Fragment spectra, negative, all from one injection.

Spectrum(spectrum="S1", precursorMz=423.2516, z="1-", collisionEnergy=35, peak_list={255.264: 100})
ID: Tentative composition C20H40O7P-. Some main peaks are unassigned, so the spectrum may be mixed. tR 4355 s.

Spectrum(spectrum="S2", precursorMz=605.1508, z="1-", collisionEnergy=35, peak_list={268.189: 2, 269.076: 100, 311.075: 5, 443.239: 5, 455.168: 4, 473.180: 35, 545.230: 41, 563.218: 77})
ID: Tentative composition C28H29O15-. A better scan would help confirm this. Some main peaks are unassigned, so the spectrum may be mixed. tR 4340 s.

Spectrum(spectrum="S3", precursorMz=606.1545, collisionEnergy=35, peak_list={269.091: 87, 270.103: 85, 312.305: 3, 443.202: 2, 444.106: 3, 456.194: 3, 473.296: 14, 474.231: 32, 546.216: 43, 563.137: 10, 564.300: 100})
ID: Tentative composition C28H29O15-. What was isolated is the M+1 isotope of that ion. tR 4355 s.

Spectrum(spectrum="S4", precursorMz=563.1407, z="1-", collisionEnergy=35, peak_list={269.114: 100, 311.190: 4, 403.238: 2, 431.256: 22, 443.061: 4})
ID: Ion formula C26H27O14-; adduct and structure open. A better scan would help confirm this. Some main peaks are unassigned, so the spectrum may be mixed. tR 4358 s.

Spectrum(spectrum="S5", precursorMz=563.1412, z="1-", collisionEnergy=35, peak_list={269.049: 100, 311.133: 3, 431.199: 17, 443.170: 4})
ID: Tentative composition C26H27O14-. A better scan would help confirm this. Some main peaks are unassigned, so the spectrum may be mixed. tR 4332 s.

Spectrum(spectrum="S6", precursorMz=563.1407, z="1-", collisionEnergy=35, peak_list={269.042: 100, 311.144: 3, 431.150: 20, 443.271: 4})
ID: Tentative composition C26H27O14-. A better scan would help confirm this. Some main peaks are unassigned, so the spectrum may be mixed. tR 4338 s.

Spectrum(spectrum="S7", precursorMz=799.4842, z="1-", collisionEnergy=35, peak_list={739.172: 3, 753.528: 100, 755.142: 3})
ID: Tentative composition C42H71O14-. Some main peaks are unassigned, so the spectrum may be mixed. tR 4356 s.

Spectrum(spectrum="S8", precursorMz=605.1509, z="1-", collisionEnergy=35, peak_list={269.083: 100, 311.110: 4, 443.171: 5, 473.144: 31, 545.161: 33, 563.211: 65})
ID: Tentative composition C28H29O15-. (p = 0.65). tR 4336 s.
Peak assignments: m/z 269.083 C16H13O4-; m/z 443.171 C24H27O8-; m/z 473.144 C24H25O10-

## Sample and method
Listed for the study as a whole: Petroselinum crispum, blank sample
Mass spectrometer: LTQ-FT (Thermo Fisher Scientific)
Sample: treatment: greenhouse grown, 15N labeled; cultivar: Paramount; tissue: shoot; organism: Petroselinum crispum
Dataset: LC-MS analysis of parsley
Repository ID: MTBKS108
